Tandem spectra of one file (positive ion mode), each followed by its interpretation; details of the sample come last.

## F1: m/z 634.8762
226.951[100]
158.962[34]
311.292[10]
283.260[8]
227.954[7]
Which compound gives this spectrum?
Reads as inorganic or metal-containing ion. RT = 11.0 min

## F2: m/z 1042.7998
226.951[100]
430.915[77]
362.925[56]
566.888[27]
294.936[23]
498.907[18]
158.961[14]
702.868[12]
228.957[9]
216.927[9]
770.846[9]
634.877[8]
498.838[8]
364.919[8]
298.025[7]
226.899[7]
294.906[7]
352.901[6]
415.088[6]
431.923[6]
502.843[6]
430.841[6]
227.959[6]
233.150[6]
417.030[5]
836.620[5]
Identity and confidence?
Reads as salt cluster ion (C15H13O28F3Na15+). RT = 11.1 min

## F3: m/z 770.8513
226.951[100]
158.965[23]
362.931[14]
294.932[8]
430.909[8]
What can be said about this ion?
Reads as salt cluster ion (C11H7O18F6Na10+). RT = 11.1 min

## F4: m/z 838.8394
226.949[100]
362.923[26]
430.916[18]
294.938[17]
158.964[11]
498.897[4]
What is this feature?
Reads as salt cluster ion (C12H8O20F6Na11+). RT = 11.2 min

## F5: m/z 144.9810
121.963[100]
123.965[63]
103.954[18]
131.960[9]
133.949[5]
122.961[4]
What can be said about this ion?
Reads as inorganic or metal-containing ion. RT = 11.2 min

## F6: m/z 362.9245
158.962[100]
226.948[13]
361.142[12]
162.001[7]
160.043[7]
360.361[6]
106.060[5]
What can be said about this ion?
Reads as salt cluster ion (C5HO6F6Na4+). RT = 11.5 min

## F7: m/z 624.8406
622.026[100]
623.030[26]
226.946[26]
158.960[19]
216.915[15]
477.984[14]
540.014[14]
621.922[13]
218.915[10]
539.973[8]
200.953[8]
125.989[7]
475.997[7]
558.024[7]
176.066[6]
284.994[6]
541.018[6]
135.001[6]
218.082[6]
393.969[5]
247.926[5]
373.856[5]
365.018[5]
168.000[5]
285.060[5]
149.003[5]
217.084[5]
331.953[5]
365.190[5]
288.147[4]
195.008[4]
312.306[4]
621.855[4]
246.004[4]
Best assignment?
Reads as inorganic or metal-containing ion. This scan alone may not settle the call. RT = 11.6 min

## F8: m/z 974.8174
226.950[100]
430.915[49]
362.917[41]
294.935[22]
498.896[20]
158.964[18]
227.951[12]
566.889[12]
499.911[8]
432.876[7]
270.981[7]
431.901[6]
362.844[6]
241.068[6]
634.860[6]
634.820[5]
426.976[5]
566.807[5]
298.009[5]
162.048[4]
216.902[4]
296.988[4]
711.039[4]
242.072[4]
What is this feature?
Reads as salt cluster ion (C14H14O28Na15+). RT = 11.6 min

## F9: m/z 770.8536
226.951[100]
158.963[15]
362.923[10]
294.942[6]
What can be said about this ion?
Reads as salt cluster ion (C11H7O18F6Na10+). RT = 11.7 min

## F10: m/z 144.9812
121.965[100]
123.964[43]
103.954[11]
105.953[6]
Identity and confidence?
Reads as inorganic or metal-containing ion. RT = 11.7 min

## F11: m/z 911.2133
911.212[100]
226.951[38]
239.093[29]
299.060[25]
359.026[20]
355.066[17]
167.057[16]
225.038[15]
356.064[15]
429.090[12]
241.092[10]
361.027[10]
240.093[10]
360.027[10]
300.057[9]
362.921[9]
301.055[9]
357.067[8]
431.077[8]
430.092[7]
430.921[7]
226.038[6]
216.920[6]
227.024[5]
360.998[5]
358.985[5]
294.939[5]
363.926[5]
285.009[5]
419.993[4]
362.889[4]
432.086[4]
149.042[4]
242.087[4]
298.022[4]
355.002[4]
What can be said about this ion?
Reads as siloxane background ion. This scan alone may not settle the call. RT = 11.7 min

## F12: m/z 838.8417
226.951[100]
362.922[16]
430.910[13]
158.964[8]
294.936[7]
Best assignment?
Reads as salt cluster ion (C12H8O20F6Na11+). RT = 11.8 min

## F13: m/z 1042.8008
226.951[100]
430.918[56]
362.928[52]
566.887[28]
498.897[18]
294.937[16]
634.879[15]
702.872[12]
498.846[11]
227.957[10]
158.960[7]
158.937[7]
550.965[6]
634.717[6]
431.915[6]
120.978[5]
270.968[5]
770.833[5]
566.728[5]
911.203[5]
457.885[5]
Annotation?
Reads as salt cluster ion (C15H13O28F3Na15+). RT = 11.8 min

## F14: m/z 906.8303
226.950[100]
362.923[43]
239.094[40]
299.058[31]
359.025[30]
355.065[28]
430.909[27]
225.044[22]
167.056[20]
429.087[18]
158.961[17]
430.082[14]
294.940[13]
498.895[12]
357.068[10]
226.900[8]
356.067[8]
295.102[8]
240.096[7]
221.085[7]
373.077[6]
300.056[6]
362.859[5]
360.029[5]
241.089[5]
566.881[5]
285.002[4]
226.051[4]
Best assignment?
Reads as salt cluster ion (C13H13O26Na14+). This scan alone may not settle the call. RT = 11.8 min

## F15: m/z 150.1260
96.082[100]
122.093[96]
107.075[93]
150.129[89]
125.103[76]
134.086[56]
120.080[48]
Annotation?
The ion is C10H16N+. This scan alone may not settle the call. Much of the strong signal is not assigned to this ion. RT = 12.0 min

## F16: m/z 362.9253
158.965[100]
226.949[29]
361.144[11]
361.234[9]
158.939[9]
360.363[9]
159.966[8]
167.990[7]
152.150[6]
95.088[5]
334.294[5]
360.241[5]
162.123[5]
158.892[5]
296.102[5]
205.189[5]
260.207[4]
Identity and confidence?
Reads as salt cluster ion (C5HO6F6Na4+). RT = 12.0 min

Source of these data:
Source given for the study: animalia
Mass spectrometer: maXis
Preparation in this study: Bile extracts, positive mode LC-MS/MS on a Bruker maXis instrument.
Sample metadata: material: bile; method: positive mode LC-MS/MS, maXis
Dataset: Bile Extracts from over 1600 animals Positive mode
Keywords: Bile Acids, Animals, Bile Salts
Repository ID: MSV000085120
